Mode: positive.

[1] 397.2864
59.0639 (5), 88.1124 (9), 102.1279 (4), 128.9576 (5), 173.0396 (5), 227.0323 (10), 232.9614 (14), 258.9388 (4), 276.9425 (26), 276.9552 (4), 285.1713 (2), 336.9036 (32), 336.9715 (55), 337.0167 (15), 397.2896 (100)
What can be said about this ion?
By mass alone: 102.1279 C6H16N+, 88.1124 C5H14N+. tR 729 s.

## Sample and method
Run type: pooled QC
Method: QTOF positive mode
Data set: Metabolomics Workbench ST000777 - GNPS - Metabolic Adaptations to Chronic and Acute Exercise in Overweight Adults (ATX-Study) preliminary data
